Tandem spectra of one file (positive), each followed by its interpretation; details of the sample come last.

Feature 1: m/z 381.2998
{289.253, 100%} <C20H33O+> | {95.086, 79%} <C7H11+> | {81.070, 68%} <C6H9+> | {109.101, 46%} <C8H13+> | {67.055, 41%} <C5H7+> | {107.086, 36%} <C8H11+> |
{135.117, 35%} <C10H15+> | {121.101, 34%} | {93.070, 32%} <C7H9+> | {381.299, 26%} <C23H41O4+ (precursor)>
ID: Likely formula C23H40O4 ([M+H]+, ion C23H41O4+). Class: Glycerolipids. Confidence 0.97. Retention 369 s.

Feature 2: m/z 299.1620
{299.162, 100%} <C17H24NaO3+ (precursor)> | {282.279, 42%} | {81.070, 17%} <C6H9+> | {57.070, 16%} <C4H9+> | {71.086, 13%} <C5H11+> | {95.085, 12%} <C7H11+> |
{197.132, 12%} <C15H17+> | {109.101, 11%} <C8H13+> | {253.195, 10%} | {119.086, 10%} <C9H11+>
ID: Tentative composition C17H24NaO3+. Another ion of the same compound would help confirm this. Confidence 0.85. Retention 374 s.

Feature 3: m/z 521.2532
{173.133, 100%} <C13H17+> | {434.296, 30%} | {418.301, 7%} | {433.293, 6%} | {215.107, 5%} <C14H15O2+> | {145.101, 5%} <C11H13+> |
{131.085, 4%} <C10H11+> | {521.246, 4%} | {205.086, 4%} | {159.080, 4%}
ID: Tentative composition C31H37O7+. Confidence 0.61. Retention 380 s.

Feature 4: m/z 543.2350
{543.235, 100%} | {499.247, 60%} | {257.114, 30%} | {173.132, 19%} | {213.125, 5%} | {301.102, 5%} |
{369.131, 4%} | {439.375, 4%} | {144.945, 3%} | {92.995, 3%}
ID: Tentative formulas, best first: C31H36NaO7+, score 0.53. Top candidate: [M+Na]+ of C31H36O7. Assuming C31H36NaO7+: main product ions: 499.247 C30H36NaO5+, 369.131 C19H22NaO6+, 257.114 C14H18NaO3+, 213.125 C13H18NaO+, 173.132 C13H17+, 92.995 C3H2NaO2+. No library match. Retention 381 s.

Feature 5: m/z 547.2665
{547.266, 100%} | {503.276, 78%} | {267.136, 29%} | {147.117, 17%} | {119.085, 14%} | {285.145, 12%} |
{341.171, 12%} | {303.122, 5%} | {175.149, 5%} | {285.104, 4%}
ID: Losses from the precursor: CO2 to 503.276. By mass alone: 147.117 C11H15+, 119.085 C9H11+. No confident formula. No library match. Retention 394 s.

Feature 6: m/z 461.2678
{173.132, 100%} <C13H17+> | {219.138, 41%} <C14H19O2+> | {145.101, 29%} <C11H13+> | {131.085, 10%} <C10H11+> | {461.267, 7%} <C30H37O4+ (precursor)> | {119.085, 6%} <C9H11+> |
{201.127, 6%} <C14H17O+> | {151.039, 5%} <C8H7O3+> | {143.086, 5%} | {107.086, 5%} <C8H11+>
ID: Tentative composition C30H37O4+. Confidence 0.76. Retention 400 s.

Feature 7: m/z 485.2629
{148.997, 100%} <C2H7NaO4P+> | {337.274, 26%} <C21H37O3+> | {485.264, 20%} <C23H43NaO7P+ (precursor)> | {95.085, 15%} <C7H11+> | {81.070, 13%} <C6H9+> | {217.086, 13%} <C13H13O3+> |
{69.070, 9%} <C5H9+> | {67.055, 8%} <C5H7+> | {109.101, 6%} <C8H13+> | {93.070, 5%} <C7H9+>
ID: [M+Na]+ of C23H43O7P; a weak lead is CCCCCC=CCC=CCCCCCCCC(=O)OCC(O)COP(=O)(O)OCC or something close to it. Class: Glycerophospholipids. Confidence 0.52. Retention 402 s.
Chance of each structure for C23H43O7P [M+Na]+: CCCCCC=CCC=CCCCCCCCC(=O)OCC(O)COP(=O)(O)OCC: 0.38 | CCCCCC=CCC=CCCCCCCCC(=O)OCC(O)COP(=O)(OC)OC (in silico): 0.08 | none of these: 0.54

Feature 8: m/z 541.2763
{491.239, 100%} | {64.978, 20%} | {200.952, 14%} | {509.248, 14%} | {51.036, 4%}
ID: Tentative composition C29H42NaO8+. Confidence 0.68. Retention 433 s.
Chance of each structure for C29H42O8 [M+Na]+: COC12CC=CC(=O)C1(C)C1CCC3(C)C(O)(CCC3(O)C(C)(O)C3CC(C)=C(C)C(=O)O3)C1CC2O: 0.12 | none of these: 0.88

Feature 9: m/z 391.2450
{391.245, 100%} <C21H36NaO5+ (precursor)> | {323.195, 70%} | {275.162, 44%} <C15H24NaO3+> | {239.125, 25%} <C11H20NaO4+> | {149.023, 9%} <C8H5O3+> | {293.171, 7%} |
{91.870, 5%} | {85.101, 4%} <C6H13+> | {83.086, 4%} <C6H11+> | {295.852, 4%}
ID: Likely formula C21H36O5 ([M+Na]+, ion C21H36NaO5+). A better scan would help confirm this. Confidence 0.91. Retention 449 s.
Chance of each structure for C21H36O5 [M+Na]+: [(2R,4R)-2-acetyloxy-1-hydroxyheptadec-16-yn-4-yl] acetate, C#CCCCCCCCCCCCC(CC(CO)OC(C)=O)OC(C)=O: 0.08 | 1,2r-diacetoxy-4r-hydroxy-n-heptadeca-16-yne, C#CCCCCCCCCCCCC(O)CC(COC(C)=O)OC(C)=O: 0.05 | none of these: 0.87

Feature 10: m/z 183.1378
{151.039, 100%} | {183.138, 85%} <C11H19O2+ (precursor)> | {71.013, 55%} <C3H3O2+> | {113.060, 22%} <C6H9O2+> | {81.070, 14%} <C6H9+> | {57.070, 12%} <C4H9+> |
{95.085, 11%} <C7H11+> | {99.044, 10%} <C5H7O2+> | {127.075, 10%} <C7H11O2+> | {55.055, 9%} <C4H7+>
ID: Likely formula C11H18O2 ([M+H]+, ion C11H19O2+). Confidence 0.91. Retention 473 s.
Chance of each structure for C11H18O2 [M+H]+: 2-hexyl-2,3-dihydropyran-4-one, CCCCCCC1CC(=O)C=CO1: 0.18 | 4-hexyl-3-hydroxycyclopent-2-en-1-one, CCCCCCC1CC(=O)C=C1O: 0.04 | 3-methyl-2-pentyl-2,3-dihydropyran-4-one, CCCCCC1OC=CC(=O)C1C: 0.04 | 2-methyl-2-pentyl-3H-pyran-4-one, CCCCCC1(C)CC(=O)C=CO1: 0.04 | none of these: 0.70

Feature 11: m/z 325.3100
{57.070, 100%} <C4H9+> | {71.086, 86%} <C5H11+> | {69.070, 85%} <C5H9+> | {83.086, 82%} <C6H11+> | {81.070, 68%} <C6H9+> | {95.086, 68%} <C7H11+> |
{97.101, 68%} <C7H13+> | {85.101, 53%} <C6H13+> | {109.101, 49%} <C8H13+> | {121.101, 42%}
ID: Probably FA 21:1, C21H40O2, as [M+H]+. Confidence 0.80. Retention 478 s.

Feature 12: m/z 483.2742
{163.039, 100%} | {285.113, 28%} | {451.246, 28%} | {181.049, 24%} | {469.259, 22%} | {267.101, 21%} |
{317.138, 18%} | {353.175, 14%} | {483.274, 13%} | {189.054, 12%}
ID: Tentative formulas, best first: C29H39O6+, score 0.87. Assuming C29H39O6+: fragments: 469.259 C28H37O6+, 353.175 C22H25O4+, 317.138 C18H21O5+, 285.113 C17H17O4+, 267.101 C17H15O3+, 189.054 C11H9O3+, 181.049 C9H9O4+, 163.039 C9H7O3+. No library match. Retention 490 s.

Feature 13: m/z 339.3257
{57.070, 100%} <C4H9+> | {71.086, 95%} <C5H11+> | {69.070, 85%} <C5H9+> | {83.086, 80%} <C6H11+> | {97.101, 79%} <C7H13+> | {95.085, 70%} <C7H11+> |
{85.101, 57%} <C6H13+> | {81.070, 51%} <C6H9+> | {109.101, 48%} <C8H13+> | {121.101, 40%}
ID: [M+H-H2O]+ of C22H44O3; a weak lead is 8-hydroxydocosanoic acid, CCCCCCCCCCCCCCC(O)CCCCCCC(=O)O or something close to it. Class: Fatty Acyls. Confidence 0.51. Retention 493 s.

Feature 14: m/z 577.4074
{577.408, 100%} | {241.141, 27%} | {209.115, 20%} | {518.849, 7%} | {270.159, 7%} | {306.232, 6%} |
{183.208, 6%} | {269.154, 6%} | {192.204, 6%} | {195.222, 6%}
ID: Tentative formulas, best first: C32H58NaO7+, score 0.34. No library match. Retention 542 s.

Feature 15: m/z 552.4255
{181.122, 100%} <C11H17O2+> | {111.044, 25%} <C6H7O2+> | {163.112, 13%} <C11H15O+> | {207.820, 8%}
ID: Tentative composition C32H58NO6+. Confidence 0.62. Retention 547 s.

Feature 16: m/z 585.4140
{137.060, 100%} <C8H9O2+> | {267.159, 35%} <C15H23O4+> | {249.149, 28%} <C15H21O3+> | {81.070, 18%} <C6H9+> | {107.085, 14%} <C8H11+> | {67.055, 12%} <C5H7+> |
{203.143, 10%} <C14H19O+> | {231.138, 9%} <C15H19O2+> | {95.085, 8%} <C7H11+> | {185.132, 8%} <C14H17+>
ID: Tentative composition C36H57O6+. Confidence 0.54. Retention 548 s.

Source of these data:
Source given for the study: environmental samples
MS platform: Q Exactive
Method: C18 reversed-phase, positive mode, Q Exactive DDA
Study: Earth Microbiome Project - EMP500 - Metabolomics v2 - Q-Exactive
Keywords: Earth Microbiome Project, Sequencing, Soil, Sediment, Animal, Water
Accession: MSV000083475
